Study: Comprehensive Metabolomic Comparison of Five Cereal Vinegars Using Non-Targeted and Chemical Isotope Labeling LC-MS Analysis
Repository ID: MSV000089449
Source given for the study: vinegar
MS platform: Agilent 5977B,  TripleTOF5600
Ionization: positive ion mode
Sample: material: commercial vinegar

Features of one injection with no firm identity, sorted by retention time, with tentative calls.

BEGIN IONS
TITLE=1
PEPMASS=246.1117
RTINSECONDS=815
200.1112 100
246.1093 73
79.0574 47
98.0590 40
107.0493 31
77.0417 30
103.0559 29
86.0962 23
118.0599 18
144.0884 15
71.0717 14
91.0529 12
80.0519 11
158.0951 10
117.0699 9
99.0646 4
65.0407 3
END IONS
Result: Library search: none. No confident formula. Low-mass fragments fit 117.0699 C9H9+, 86.0962 C5H12N+. Often a marker: 86.0962 (leucine or isoleucine immonium); isomers are possible.

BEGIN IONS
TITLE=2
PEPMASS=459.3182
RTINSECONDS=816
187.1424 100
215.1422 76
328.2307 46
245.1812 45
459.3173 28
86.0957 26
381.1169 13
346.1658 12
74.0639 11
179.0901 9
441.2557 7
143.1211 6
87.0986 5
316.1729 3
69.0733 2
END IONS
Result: The ion is C22H43N4O6+. A better scan would help confirm this.

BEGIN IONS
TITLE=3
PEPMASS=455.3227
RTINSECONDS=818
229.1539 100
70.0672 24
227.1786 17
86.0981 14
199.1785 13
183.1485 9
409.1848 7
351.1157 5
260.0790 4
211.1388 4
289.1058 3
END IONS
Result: Ion C23H43N4O5+, likely [M+H]+ of C23H42N4O5; structure open. A better scan would help confirm this. (p = 0.91).
Peak formulas, by exact mass: 183.1485: C10H19N2O+ | 227.1786: C17H23+ | 229.1539: C11H21N2O3+

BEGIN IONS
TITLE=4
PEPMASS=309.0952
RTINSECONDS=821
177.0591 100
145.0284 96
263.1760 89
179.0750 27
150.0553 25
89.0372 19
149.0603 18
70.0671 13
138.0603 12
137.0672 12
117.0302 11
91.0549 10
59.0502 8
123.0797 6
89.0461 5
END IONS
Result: Best ion formula, uncertain: C15H17O7+. A better scan would help confirm this. Much of the strong signal is not assigned to this ion.

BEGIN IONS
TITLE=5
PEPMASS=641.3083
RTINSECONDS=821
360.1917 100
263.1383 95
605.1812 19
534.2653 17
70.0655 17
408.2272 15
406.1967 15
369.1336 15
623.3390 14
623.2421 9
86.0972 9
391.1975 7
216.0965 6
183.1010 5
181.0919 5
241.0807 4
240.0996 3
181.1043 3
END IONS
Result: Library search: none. No confident formula. Low-mass fragments fit 86.0972 C5H12N+, 70.0655 C4H8N+. Often a marker: 70.0655 (proline immonium); isomers are possible.

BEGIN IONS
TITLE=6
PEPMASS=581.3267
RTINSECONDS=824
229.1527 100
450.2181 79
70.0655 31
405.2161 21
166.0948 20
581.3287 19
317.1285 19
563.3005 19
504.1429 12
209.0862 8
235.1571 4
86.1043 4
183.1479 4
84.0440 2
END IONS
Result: Ion C27H45N6O8+, likely [M+H]+ of C27H44N6O8; structure open. Class: Polypeptides. A better scan would help confirm this. (p = 0.90).
Peak formulas, by exact mass: 70.0655: C4H8N+ | 317.1285: C20H17N2O2+ | 581.3287: C27H45N6O8+ (precursor)

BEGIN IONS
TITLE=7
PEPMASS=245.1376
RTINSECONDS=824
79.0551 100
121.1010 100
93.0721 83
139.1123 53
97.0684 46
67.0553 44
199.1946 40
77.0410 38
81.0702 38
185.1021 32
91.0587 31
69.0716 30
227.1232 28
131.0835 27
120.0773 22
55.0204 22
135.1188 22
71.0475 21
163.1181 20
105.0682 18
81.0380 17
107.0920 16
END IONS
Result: The ion is C12H21O5+. Much of the strong signal is not assigned to this ion.

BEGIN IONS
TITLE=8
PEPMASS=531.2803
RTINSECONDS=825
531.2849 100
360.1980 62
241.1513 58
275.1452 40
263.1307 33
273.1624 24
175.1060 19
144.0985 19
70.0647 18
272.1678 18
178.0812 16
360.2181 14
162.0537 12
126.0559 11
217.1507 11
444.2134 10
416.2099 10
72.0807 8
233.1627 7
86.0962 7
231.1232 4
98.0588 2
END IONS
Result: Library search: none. No confident formula. Low-mass fragments fit 126.0559 C6H8NO2+, 86.0962 C5H12N+, 72.0807 C4H10N+, 70.0647 C4H8N+. Often a marker: 70.0647 (proline immonium); isomers are possible.

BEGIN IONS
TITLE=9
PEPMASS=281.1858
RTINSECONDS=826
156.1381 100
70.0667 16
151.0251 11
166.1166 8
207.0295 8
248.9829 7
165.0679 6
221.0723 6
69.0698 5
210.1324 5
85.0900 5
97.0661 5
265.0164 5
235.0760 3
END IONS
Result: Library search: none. Candidate ion formulas, none certain: C15H25N2O3+ 0.18. Low-mass fragments fit 97.0661 C6H9O+, 69.0698 C5H9+.

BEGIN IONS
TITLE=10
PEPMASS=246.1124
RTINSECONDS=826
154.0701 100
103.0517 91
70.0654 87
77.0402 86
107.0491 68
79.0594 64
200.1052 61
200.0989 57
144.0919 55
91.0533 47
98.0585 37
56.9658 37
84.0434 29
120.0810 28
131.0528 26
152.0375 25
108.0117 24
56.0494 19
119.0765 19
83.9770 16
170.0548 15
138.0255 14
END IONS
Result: The ion is C14H16NO3+. A better scan would help confirm this. Much of the strong signal is not assigned to this ion.

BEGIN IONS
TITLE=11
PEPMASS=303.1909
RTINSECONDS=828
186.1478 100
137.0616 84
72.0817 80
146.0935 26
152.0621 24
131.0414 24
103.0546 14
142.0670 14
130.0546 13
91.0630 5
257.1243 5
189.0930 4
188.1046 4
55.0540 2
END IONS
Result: Best ion formula, uncertain: C14H27N2O5+. This ion alone may not settle the call.

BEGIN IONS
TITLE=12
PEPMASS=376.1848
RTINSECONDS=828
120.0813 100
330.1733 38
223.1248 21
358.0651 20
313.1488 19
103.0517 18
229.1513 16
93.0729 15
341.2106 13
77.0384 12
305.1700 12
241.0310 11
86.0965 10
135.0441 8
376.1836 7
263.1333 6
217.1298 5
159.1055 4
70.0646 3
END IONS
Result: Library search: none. No confident formula. Low-mass fragments fit 120.0813 C8H10N+, 86.0965 C5H12N+, 77.0384 C6H5+. Often a marker: 120.0813 (phenylalanine immonium); isomers are possible.

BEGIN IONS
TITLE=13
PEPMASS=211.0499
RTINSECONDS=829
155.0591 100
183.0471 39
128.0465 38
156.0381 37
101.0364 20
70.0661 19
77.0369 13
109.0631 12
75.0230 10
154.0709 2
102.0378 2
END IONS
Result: The ion is C12H7N2O2+. This ion alone may not settle the call. Much of the strong signal is not assigned to this ion.

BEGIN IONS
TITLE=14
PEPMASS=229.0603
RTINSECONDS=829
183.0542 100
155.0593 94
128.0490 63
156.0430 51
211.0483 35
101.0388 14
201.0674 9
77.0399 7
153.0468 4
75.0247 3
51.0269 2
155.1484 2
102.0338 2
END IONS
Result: The ion is C12H9N2O3+. This ion alone may not settle the call.

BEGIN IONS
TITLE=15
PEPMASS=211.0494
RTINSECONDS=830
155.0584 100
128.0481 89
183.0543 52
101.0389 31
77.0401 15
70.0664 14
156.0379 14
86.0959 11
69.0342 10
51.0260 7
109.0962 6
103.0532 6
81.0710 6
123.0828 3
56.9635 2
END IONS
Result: The ion is C12H7N2O2+. This ion alone may not settle the call.
